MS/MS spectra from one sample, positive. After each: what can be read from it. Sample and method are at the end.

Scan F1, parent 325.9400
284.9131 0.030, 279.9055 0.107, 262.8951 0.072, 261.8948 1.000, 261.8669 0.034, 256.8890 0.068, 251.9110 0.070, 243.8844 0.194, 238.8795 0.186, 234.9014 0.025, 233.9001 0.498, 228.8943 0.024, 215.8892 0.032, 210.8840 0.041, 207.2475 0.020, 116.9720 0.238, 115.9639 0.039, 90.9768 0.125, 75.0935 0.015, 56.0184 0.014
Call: Likely inorganic or metal-containing ion. tR 6.6 min.

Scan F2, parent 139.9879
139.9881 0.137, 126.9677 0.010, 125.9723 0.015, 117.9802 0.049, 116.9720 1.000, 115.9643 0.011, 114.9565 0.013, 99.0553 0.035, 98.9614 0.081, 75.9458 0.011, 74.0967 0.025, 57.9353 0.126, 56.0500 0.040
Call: Likely inorganic or metal-containing ion. A better scan would help confirm this. tR 6.8 min.

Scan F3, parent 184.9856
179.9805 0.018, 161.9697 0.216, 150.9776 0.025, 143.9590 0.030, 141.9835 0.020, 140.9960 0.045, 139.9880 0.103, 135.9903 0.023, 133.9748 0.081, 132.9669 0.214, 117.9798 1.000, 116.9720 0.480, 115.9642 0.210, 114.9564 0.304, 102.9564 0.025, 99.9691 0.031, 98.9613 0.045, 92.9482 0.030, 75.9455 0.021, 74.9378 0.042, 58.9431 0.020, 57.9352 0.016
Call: Likely inorganic or metal-containing ion. tR 6.8 min.

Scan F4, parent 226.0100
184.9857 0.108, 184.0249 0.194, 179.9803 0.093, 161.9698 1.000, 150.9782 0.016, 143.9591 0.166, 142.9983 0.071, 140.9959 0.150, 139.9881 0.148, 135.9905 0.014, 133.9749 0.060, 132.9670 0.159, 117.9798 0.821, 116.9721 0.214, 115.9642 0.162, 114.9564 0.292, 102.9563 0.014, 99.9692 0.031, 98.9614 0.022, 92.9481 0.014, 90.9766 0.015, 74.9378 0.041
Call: Likely inorganic or metal-containing ion. tR 6.8 min.

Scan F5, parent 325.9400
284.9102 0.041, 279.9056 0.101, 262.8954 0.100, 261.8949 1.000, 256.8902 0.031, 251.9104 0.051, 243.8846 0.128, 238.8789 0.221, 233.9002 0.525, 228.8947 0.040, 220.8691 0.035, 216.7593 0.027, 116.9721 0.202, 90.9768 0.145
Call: Likely inorganic or metal-containing ion. tR 6.8 min.

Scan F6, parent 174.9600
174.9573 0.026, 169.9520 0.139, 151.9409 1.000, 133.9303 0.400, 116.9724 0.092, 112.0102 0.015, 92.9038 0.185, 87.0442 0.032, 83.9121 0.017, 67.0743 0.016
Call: Likely inorganic or metal-containing ion. tR 6.7 min.

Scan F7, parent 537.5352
537.5316 0.037 precursor, 299.3051 0.260 C18H39N2O+, 283.2815 0.117, 282.2787 1.000 C18H36NO+, 281.2953 0.264 C18H37N2+, 249.0294 0.029, 53.0012 0.020
Call: [M+H]+ of C34H68N2O2; a weak lead is N-[2-(hexadecanoylamino)ethyl]hexadecanamide, CCCCCCCCCCCCCCCC(=O)NCCNC(=O)CCCCCCCCCCCCCCC or something close to it. Class: Fatty Acyls. tR 6.6 min.
Chance of each structure for C34H68N2O2 [M+H]+: N-[2-(hexadecanoylamino)ethyl]hexadecanamide, CCCCCCCCCCCCCCCC(=O)NCCNC(=O)CCCCCCCCCCCCCCC: 0.68; not listed: 0.32

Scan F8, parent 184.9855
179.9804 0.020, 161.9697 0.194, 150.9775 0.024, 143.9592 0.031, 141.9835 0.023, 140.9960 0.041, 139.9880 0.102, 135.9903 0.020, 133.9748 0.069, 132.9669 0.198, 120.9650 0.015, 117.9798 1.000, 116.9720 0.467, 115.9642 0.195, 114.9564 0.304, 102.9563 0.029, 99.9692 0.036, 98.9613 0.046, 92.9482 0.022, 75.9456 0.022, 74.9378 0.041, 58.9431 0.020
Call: Likely inorganic or metal-containing ion. tR 6.6 min.

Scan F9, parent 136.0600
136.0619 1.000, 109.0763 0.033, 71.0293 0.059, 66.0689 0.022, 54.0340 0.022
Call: Ion formula probably C5H6N5+. tR 6.6 min.

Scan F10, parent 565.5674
565.5714 0.072 precursor, 559.8027 0.049, 537.5806 0.055, 327.3377 0.205 C20H43N2O+, 322.0341 0.050, 311.3130 0.056, 310.3094 1.000 C20H40NO+, 309.3253 0.317 C20H41N2+, 299.3061 0.216 C18H39N2O+, 296.3152 0.042, 283.2798 0.081, 282.2786 0.882 C18H36NO+, 281.2952 0.294 C18H37N2+, 183.7783 0.045
Call: Likely N-[2-(hexadecanoylamino)ethyl]octadecanamide, CCCCCCCCCCCCCCCCCC(=O)NCCNC(=O)CCCCCCCCCCCCCCC or a close isomer (C36H72N2O2, [M+H]+). Class: Fatty Acyls. tR 6.6 min.
Chance of each structure for C36H72N2O2 [M+H]+: N-[2-(hexadecanoylamino)ethyl]octadecanamide, CCCCCCCCCCCCCCCCCC(=O)NCCNC(=O)CCCCCCCCCCCCCCC: 0.73; not listed: 0.27

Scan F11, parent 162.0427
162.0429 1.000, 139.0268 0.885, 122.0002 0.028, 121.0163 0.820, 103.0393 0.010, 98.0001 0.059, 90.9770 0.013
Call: Likely calcium adduct ion: CaC2H10N4O2+. tR 6.6 min.

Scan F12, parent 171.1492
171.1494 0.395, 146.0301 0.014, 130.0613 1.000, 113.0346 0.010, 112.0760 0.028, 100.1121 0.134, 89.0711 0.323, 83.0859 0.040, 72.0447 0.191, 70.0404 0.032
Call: Likely formula C9H18N2O ([M+H]+, ion C9H19N2O+). tR 6.7 min.

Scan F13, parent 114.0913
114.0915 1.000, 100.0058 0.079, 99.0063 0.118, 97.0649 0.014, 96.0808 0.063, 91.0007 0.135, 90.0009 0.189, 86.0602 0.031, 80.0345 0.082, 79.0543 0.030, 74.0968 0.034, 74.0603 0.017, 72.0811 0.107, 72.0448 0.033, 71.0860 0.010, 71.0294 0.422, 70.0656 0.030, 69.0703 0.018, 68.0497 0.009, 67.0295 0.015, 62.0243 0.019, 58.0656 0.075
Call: Composition C6H12NO+; not identified further. tR 6.6 min.

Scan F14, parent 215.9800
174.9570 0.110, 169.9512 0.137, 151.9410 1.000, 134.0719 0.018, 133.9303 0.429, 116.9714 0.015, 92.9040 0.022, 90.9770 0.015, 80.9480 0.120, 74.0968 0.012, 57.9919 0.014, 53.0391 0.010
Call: Likely inorganic or metal-containing ion. tR 6.8 min.

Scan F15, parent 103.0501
103.0505 0.036 precursor, 74.0970 0.019, 62.9295 0.059, 61.0401 0.353, 60.0813 0.072, 60.0449 1.000 C2H6NO+ loss of HNCO, 59.0610 0.042 C2H7N2+ loss of CO2, 58.0659 0.047
Call: [M+H]+ of C3H6N2O2, probably Acetylurea, CC(=O)NC(N)=O. tR 6.7 min.
Chance of each structure for C3H6N2O2 [M+H]+: Acetylurea, CC(=O)NC(N)=O: 0.80; not listed: 0.20

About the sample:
Source given for the study: environmental samples
Instrument: Q Exactive
Preparation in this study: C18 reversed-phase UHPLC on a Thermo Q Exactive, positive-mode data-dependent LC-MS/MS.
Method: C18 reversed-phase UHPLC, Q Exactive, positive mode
Title: EMP 500 Metabolomics
